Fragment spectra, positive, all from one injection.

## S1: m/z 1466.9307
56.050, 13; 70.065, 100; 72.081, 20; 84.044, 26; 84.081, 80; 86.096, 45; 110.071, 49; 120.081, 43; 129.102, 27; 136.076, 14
Small ions: 120.081 C8H10N+, 110.071 C5H8N3+, 86.096 C5H12N+, 84.081 C5H10N+, 70.065 C4H8N+. Often a marker: 120.081 (phenylalanine immonium), 110.071 (histidine immonium), 86.096 (leucine or isoleucine immonium); isomers are possible. RT = 6.8 min

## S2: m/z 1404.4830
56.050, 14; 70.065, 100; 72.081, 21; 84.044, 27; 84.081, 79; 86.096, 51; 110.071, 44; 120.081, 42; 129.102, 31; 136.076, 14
Small ions: 120.081 C8H10N+, 110.071 C5H8N3+, 86.096 C5H12N+, 84.081 C5H10N+, 70.065 C4H8N+. Often a marker: 120.081 (phenylalanine immonium), 110.071 (histidine immonium), 86.096 (leucine or isoleucine immonium); isomers are possible. RT = 7.1 min

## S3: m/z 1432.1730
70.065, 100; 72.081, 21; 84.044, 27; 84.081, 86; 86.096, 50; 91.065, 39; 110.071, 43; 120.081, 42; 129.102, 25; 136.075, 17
Small ions: 120.081 C8H10N+, 110.071 C5H8N3+, 86.096 C5H12N+, 84.081 C5H10N+, 70.065 C4H8N+. Often a marker: 120.081 (phenylalanine immonium), 110.071 (histidine immonium), 86.096 (leucine or isoleucine immonium); isomers are possible. RT = 7.0 min

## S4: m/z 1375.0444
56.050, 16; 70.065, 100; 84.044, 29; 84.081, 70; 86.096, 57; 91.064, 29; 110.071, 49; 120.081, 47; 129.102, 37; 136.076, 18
Small ions: 120.081 C8H10N+, 110.071 C5H8N3+, 86.096 C5H12N+, 84.081 C5H10N+, 70.065 C4H8N+. Often a marker: 120.081 (phenylalanine immonium), 110.071 (histidine immonium), 86.096 (leucine or isoleucine immonium); isomers are possible. RT = 7.2 min

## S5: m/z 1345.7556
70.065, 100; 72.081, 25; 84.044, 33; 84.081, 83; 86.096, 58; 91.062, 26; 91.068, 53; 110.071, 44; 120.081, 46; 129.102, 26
Small ions: 120.081 C8H10N+, 110.071 C5H8N3+, 86.096 C5H12N+, 84.081 C5H10N+, 70.065 C4H8N+. Often a marker: 120.081 (phenylalanine immonium), 110.071 (histidine immonium), 86.096 (leucine or isoleucine immonium); isomers are possible. RT = 7.1 min

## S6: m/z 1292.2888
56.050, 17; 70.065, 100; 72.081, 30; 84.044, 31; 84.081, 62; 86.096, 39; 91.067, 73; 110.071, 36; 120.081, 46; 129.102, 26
Small ions: 120.081 C8H10N+, 110.071 C5H8N3+, 86.096 C5H12N+, 84.081 C5H10N+, 70.065 C4H8N+. Often a marker: 120.081 (phenylalanine immonium), 110.071 (histidine immonium), 86.096 (leucine or isoleucine immonium); isomers are possible. RT = 7.0 min

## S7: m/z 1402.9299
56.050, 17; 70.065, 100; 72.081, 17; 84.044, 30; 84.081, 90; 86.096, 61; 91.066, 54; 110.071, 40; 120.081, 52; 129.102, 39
Small ions: 120.081 C8H10N+, 110.071 C5H8N3+, 86.096 C5H12N+, 84.081 C5H10N+, 70.065 C4H8N+. Often a marker: 120.081 (phenylalanine immonium), 110.071 (histidine immonium), 86.096 (leucine or isoleucine immonium); isomers are possible. RT = 6.7 min

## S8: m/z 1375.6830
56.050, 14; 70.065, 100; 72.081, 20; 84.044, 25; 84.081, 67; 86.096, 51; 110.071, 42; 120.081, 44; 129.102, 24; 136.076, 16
Small ions: 120.081 C8H10N+, 110.071 C5H8N3+, 86.096 C5H12N+, 84.081 C5H10N+, 70.065 C4H8N+. Often a marker: 120.081 (phenylalanine immonium), 110.071 (histidine immonium), 86.096 (leucine or isoleucine immonium); isomers are possible. RT = 6.9 min

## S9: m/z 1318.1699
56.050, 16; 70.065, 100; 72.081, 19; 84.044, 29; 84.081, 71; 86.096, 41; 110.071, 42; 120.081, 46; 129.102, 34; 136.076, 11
Small ions: 120.081 C8H10N+, 110.071 C5H8N3+, 86.096 C5H12N+, 84.081 C5H10N+, 70.065 C4H8N+. Often a marker: 120.081 (phenylalanine immonium), 110.071 (histidine immonium), 86.096 (leucine or isoleucine immonium); isomers are possible. RT = 7.1 min

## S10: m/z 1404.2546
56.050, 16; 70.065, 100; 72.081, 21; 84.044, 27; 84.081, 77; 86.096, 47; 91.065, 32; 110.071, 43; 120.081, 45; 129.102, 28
Small ions: 120.081 C8H10N+, 110.071 C5H8N3+, 86.096 C5H12N+, 84.081 C5H10N+, 70.065 C4H8N+. Often a marker: 120.081 (phenylalanine immonium), 110.071 (histidine immonium), 86.096 (leucine or isoleucine immonium); isomers are possible. RT = 7.1 min

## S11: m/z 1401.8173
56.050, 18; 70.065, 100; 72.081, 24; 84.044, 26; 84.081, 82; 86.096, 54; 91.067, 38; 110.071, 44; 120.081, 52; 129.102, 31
Small ions: 120.081 C8H10N+, 110.071 C5H8N3+, 86.096 C5H12N+, 84.081 C5H10N+, 70.065 C4H8N+. Often a marker: 120.081 (phenylalanine immonium), 110.071 (histidine immonium), 86.096 (leucine or isoleucine immonium); isomers are possible. RT = 6.9 min

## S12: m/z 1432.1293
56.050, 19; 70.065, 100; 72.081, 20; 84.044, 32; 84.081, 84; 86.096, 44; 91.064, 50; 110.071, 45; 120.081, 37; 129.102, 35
Small ions: 120.081 C8H10N+, 110.071 C5H8N3+, 86.096 C5H12N+, 84.081 C5H10N+, 70.065 C4H8N+. Often a marker: 120.081 (phenylalanine immonium), 110.071 (histidine immonium), 86.096 (leucine or isoleucine immonium); isomers are possible. RT = 7.2 min

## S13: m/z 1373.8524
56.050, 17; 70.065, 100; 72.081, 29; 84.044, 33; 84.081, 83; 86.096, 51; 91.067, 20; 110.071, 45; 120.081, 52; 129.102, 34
Small ions: 120.081 C8H10N+, 110.071 C5H8N3+, 86.096 C5H12N+, 84.081 C5H10N+, 70.065 C4H8N+. Often a marker: 120.081 (phenylalanine immonium), 110.071 (histidine immonium), 86.096 (leucine or isoleucine immonium); isomers are possible. RT = 7.2 min

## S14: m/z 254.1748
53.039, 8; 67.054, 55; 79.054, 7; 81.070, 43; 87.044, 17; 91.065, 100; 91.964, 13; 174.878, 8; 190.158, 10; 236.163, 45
C14H24NO3+; most likely C14H23NO3 as [M+H]+. No structure assigned. Confidence 0.77. RT = 6.6 min.
Ranked candidates for C14H23NO3 [M+H]+: Myxofacycline B, CCCCCCCc1cc(CCCC(=O)O)no1: 0.21; CC1(C)C2CCC1(C)C(NC(=O)CCC(=O)O)C2: 0.06; not listed: 0.73

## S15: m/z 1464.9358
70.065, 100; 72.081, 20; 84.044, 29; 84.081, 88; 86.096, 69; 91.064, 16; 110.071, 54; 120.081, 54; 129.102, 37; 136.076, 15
Small ions: 120.081 C8H10N+, 110.071 C5H8N3+, 86.096 C5H12N+, 84.081 C5H10N+, 70.065 C4H8N+. Often a marker: 120.081 (phenylalanine immonium), 110.071 (histidine immonium), 86.096 (leucine or isoleucine immonium); isomers are possible. RT = 6.9 min

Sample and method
Source: Mus musculus
MS platform: Q Exactive
This injection: extract: 70% methanol; genotype: wild type; material: blood serum
Project: BAAT knockout mouse metabolome
Keywords: Mouse, bile acid, BAAT
Repository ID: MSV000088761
